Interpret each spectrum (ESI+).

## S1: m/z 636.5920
636.5902 / 31 [C40H78NO4+ precursor] | 634.4731 / 10 | 633.5024 / 6 | 311.2955 / 34 [C20H39O2+] | 310.2870 / 14 | 309.2794 / 90 [C20H37O2+] | 309.2435 / 8 [C19H33O3+] | 284.2648 / 29 | 283.2654 / 100 | 282.2557 / 12 | 281.2493 / 15 [C18H33O2+] | 255.2317 / 13 [C16H31O2+] | 195.1063 / 9 | 183.1021 / 5 [C10H15O3+] | 167.1059 / 7 [C10H15O2+] | 153.0908 / 6 [C9H13O2+] | 151.1152 / 6 | 151.0777 / 6
Assignment: C40H78NO4+; most likely C40H78NO4 as [M]+. No structure assigned. RT = 576 s.
Possible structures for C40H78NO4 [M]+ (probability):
- CCCCCCCCC=CCCCCCCCC(=O)OCC[N+](C)(C)CCOC(=O)CCCCCCCCCCCCCCC (in silico): 0.21
- something else: 0.79

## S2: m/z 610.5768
610.5753 / 26 [C38H76NO4+ precursor] | 608.5361 / 7 | 411.3563 / 11 | 312.3002 / 12 | 311.2952 / 22 [C20H39O2+] | 309.2794 / 20 [C20H37O2+] | 301.1785 / 7 | 285.2596 / 7 [C21H33+] | 284.2657 / 33 | 283.2638 / 100 [C18H35O2+] | 282.2477 / 7 | 281.2458 / 10 [C18H33O2+] | 256.2338 / 11 | 255.2318 / 63 [C16H31O2+] | 253.2148 / 8 [C16H29O2+] | 174.0836 / 5 | 159.1199 / 6 | 151.1120 / 6 [C10H15O+]
Assignment: C38H76NO4+; most likely C38H72O4 as [M+NH4]+. No structure assigned. RT = 577 s.
Possible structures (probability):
- bis(2-hexadecanoyloxyethyl)-dimethylazanium, CCCCCCCCCCCCCCCC(=O)OCC[N+](C)(C)CCOC(=O)CCCCCCCCCCCCCCC as [M]+: 0.06
- ethyl 12-[(Z)-octadec-9-enoyl]oxyoctadecanoate, CCCCCCCCC=CCCCCCCCC(=O)OC(CCCCCC)CCCCCCCCCCC(=O)OCC as [M+NH4]+: 0.05
- something else: 0.89

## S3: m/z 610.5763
610.5828 / 13 [C38H76NO4+ precursor] | 608.5588 / 7 | 608.4914 / 6 | 393.2840 / 5 | 312.2971 / 9 | 311.2930 / 38 [C20H39O2+] | 309.2772 / 23 [C20H37O2+] | 301.1736 / 11 | 284.2668 / 13 | 283.2634 / 100 [C18H35O2+] | 282.2482 / 6 | 281.2478 / 12 [C18H33O2+] | 256.2368 / 17 | 255.2315 / 60 [C16H31O2+] | 167.1095 / 7 | 123.0428 / 6 | 119.0893 / 5 | 93.0697 / 5 [C7H9+]
Assignment: Best ion formula, uncertain: C38H76NO4+. RT = 578 s.
Possible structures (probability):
- bis(2-hexadecanoyloxyethyl)-dimethylazanium, CCCCCCCCCCCCCCCC(=O)OCC[N+](C)(C)CCOC(=O)CCCCCCCCCCCCCCC as [M]+: 0.18
- ethyl (E)-18-octadecanoyloxyoctadec-9-enoate, CCCCCCCCCCCCCCCCCC(=O)OCCCCCCCCC=CCCCCCCCC(=O)OCC as [M+NH4]+: 0.06
- something else: 0.76

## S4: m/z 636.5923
636.5917 / 17 [C40H78NO4+ precursor] | 634.5753 / 6 | 634.4997 / 7 | 633.5044 / 5 | 349.2270 / 6 | 311.2951 / 32 [C20H39O2+] | 310.2825 / 16 | 309.2796 / 68 [C20H37O2+] | 284.2666 / 25 | 283.2641 / 100 [C18H35O2+] | 281.2482 / 13 [C18H33O2+] | 256.2376 / 14 | 255.2322 / 57 [C16H31O2+] | 241.2193 / 7 | 227.2023 / 17 | 123.1194 / 6 | 109.0674 / 5 | 95.0856 / 5 [C7H11+]
Assignment: C40H78NO4+; most likely C40H78NO4 as [M]+. No structure assigned. Class: Fatty Acyls. RT = 588 s.
Possible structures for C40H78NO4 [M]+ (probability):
- CCCCCCCCC=CCCCCCCCC(=O)OCC[N+](C)(C)CCOC(=O)CCCCCCCCCCCCCCC (in silico): 0.21
- something else: 0.79

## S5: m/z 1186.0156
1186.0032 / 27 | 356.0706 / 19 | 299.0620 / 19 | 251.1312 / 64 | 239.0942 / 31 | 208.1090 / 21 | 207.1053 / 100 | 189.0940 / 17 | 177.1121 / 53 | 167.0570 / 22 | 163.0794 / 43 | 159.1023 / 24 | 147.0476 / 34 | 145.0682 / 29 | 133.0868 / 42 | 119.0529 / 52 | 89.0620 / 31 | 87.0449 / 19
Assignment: Small ions: 159.1023 C8H15O3+, 133.0868 C6H13O3+, 87.0449 C4H7O2+. RT = 594 s

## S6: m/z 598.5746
598.5718 / 19 [C37H76NO4+ precursor] | 596.4952 / 23 | 595.4954 / 17 | 581.5634 / 16 | 580.5659 / 12 [C37H74NO3+ (H2O lost)] | 436.9380 / 9 | 361.3523 / 22 | 360.3487 / 100 [C21H46NO3+] | 357.3211 / 19 | 356.3170 / 69 [C21H42NO3+] | 342.3391 / 13 | 289.1758 / 15 | 284.2636 / 23 | 283.2628 / 25 [C18H35O2+] | 269.2466 / 9 [C17H33O2+] | 269.2068 / 10 | 261.1484 / 11 | 181.0971 / 8
Assignment: Best ion formula, uncertain: C37H76NO4+. RT = 595 s.
Possible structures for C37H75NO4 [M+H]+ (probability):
- CCCCCCCCCCCCCCCCOCC(O)CN(CCO)C(=O)CCCCCCCCCCCCCCC: 0.37
- CCCCCCCCCCCCCCCCOC(O)CCN(CCO)C(=O)CCCCCCCCCCCCCCC: 0.05
- something else: 0.58

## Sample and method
Organism: Homo sapiens
Instrument: maXis
Preparation in this study: Skin sampled with 50% ethanol-soaked cotton swabs, extracted with 100% methanol, internal standards sulfamethizole and sulfachloropyridazine; reverse-phase C18 LC-MS, ESI positive, maXis Impact HD.
Material: hand skin swab
Side: Left
Treatment: immunosuppressant therapy after organ transplant
Time: clinic visit
Clinical group: transplant recipients, chronic illness
Method: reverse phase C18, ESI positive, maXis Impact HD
Extract: methanol 100%
Dataset: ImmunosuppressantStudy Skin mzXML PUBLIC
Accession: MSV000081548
